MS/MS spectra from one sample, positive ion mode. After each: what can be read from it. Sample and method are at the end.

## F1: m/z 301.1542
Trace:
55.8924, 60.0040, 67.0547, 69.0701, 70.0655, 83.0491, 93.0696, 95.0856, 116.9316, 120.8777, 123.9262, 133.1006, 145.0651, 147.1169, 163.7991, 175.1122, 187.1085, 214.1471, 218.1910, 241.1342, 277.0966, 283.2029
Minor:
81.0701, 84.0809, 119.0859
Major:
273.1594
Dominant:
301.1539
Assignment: Likely formula C17H20N2O3 ([M+H]+, ion C17H21N2O3+). Elutes at 3.7 min.
Peak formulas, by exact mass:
- 67.0547 C5H7+
- 69.0701 C5H9+
- 70.0655 C4H8N+
- 81.0701 C6H9+
- 83.0491 C5H7O+
- 84.0809 C5H10N+
- 93.0696 C7H9+
- 95.0856 C7H11+
- 119.0859 C9H11+
- 133.1006 C10H13+
- 145.0651 C10H9O+
- 147.1169 C11H15+
- 175.1122 C12H15O+
- 187.1085 C8H15N2O3+
- 214.1471 C14H18N2+•
- 241.1342 C15H17N2O+ (loss of C2H4O2)
- 273.1594 C16H21N2O2+ (loss of CO)
- 301.1539 C17H21N2O3+ precursor

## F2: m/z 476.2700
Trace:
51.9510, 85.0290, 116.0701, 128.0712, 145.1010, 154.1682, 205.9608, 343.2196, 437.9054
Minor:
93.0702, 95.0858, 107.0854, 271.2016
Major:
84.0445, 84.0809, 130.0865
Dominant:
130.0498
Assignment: By mass alone: 130.0865 C6H12NO2+, 130.0498 C5H8NO3+, 95.0858 C7H11+, 84.0809 C5H10N+, 84.0445 C4H6NO+. No confident formula. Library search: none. Elutes at 3.7 min.

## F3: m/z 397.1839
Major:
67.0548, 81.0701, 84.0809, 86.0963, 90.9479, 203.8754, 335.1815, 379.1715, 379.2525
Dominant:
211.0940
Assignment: By mass alone: 86.0963 C5H12N+, 84.0809 C5H10N+, 81.0701 C6H9+, 67.0548 C5H7+. No confident formula. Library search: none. Elutes at 3.7 min.

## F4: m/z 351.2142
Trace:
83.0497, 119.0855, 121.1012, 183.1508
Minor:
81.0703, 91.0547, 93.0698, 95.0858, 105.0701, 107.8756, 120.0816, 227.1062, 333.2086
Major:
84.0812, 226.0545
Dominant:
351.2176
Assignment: By mass alone: 121.1012 C9H13+, 119.0855 C9H11+, 105.0701 C8H9+, 95.0858 C7H11+, 93.0698 C7H9+, 91.0547 C7H7+, 84.0812 C5H10N+, 83.0497 C5H7O+, 81.0703 C6H9+. No confident formula. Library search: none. Elutes at 3.7 min.

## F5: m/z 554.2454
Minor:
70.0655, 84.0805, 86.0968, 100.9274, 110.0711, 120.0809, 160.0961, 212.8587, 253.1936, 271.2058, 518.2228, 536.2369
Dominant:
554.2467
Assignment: Ion formula probably C24H36N5O10+. Another ion of the same compound would help confirm this. Elutes at 3.7 min.
Peak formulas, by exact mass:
- 70.0655 C4H8N+
- 84.0805 C5H10N+
- 86.0968 C5H12N+
- 110.0711 C5H8N3+
- 120.0809 C8H10N+
- 160.0961 C7H14NO3+
- 271.2058 C19H27O+
- 518.2228 C24H32N5O8+ (loss of 2 H2O)
- 536.2369 C24H34N5O9+ (loss of H2O)
- 554.2467 C24H36N5O10+ precursor

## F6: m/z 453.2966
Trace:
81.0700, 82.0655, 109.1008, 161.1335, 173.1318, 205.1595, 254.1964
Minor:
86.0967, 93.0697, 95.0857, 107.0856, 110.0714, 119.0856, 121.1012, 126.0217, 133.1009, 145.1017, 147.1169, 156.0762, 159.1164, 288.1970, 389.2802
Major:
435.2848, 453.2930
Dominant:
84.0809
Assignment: Tentative formulas, best first: C24H41N2O6+ (score 0.60, explains 89%). Top candidate: [M+H]+ of C24H40N2O6. Assuming C24H41N2O6+: assigned ions: 435.2848 C24H39N2O5+, 389.2802 C23H37N2O3+, 288.1970 C18H26NO2+, 159.1164 C12H15+, 147.1169 C11H15+, 145.1017 C11H13+, 133.1009 C10H13+, 121.1012 C9H13+, 119.0856 C9H11+, 107.0856 C8H11+, 95.0857 C7H11+, 93.0697 C7H9+, 86.0967 C5H12N+, 84.0809 C5H10N+. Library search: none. Elutes at 3.7 min.

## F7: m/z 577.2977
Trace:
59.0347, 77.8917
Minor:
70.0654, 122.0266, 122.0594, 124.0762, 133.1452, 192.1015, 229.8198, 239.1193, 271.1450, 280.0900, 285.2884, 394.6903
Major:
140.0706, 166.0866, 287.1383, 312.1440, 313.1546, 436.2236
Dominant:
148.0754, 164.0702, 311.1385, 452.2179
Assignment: Ion formula probably C32H41N4O6+. Elutes at 3.7 min.
Peak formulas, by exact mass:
- 70.0654 C4H8N+
- 122.0594 C7H8NO+
- 124.0762 C7H10NO+
- 133.1452 C5H17N4+
- 140.0706 C7H10NO2+
- 148.0754 C9H10NO+
- 164.0702 C9H10NO2+
- 166.0866 C9H12NO2+
- 192.1015 C11H14NO2+
- 271.1450 C16H19N2O2+
- 287.1383 C16H19N2O3+
- 311.1385 C18H19N2O3+
- 313.1546 C18H21N2O3+
- 436.2236 C25H30N3O4+
- 452.2179 C25H30N3O5+

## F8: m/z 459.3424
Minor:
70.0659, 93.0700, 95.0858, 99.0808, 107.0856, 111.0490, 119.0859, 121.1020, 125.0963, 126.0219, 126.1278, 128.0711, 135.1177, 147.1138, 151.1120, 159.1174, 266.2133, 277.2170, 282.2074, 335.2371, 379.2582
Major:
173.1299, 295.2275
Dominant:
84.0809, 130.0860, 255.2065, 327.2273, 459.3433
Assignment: Likely formula C24H46N2O6 ([M+H]+, ion C24H47N2O6+). Elutes at 3.7 min.
Peak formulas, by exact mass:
- 70.0659 C4H8N+
- 84.0809 C5H10N+
- 93.0700 C7H9+
- 95.0858 C7H11+
- 99.0808 C6H11O+
- 107.0856 C8H11+
- 119.0859 C9H11+
- 121.1020 C9H13+
- 125.0963 C8H13O+
- 126.1278 C8H16N+
- 128.0711 C6H10NO2+
- 130.0860 C6H12NO2+
- 135.1177 C10H15+
- 147.1138 C6H15N2O2+
- 151.1120 C10H15O+
- 159.1174 C12H15+
- 255.2065 C14H27N2O2+
- 282.2074 C16H28NO3+
- 295.2275 C18H31O3+
- 327.2273 C17H31N2O4+
- 379.2582 C21H35N2O4+ (loss of C3H12O2)
- 459.3433 C24H47N2O6+ precursor

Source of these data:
Species: Mus musculus
Mass spectrometer: Q Exactive
Extract: methanol-water (1:1)
Treatment: BBS (control)
Sleep: ad libitum
Strain: C57BL/6N
Latitude and longitude as deposited: 42.06 N, 87.67 W
Method: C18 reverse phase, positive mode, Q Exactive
Material: stool
Time: post stress
Project: ONR Primary - Stool
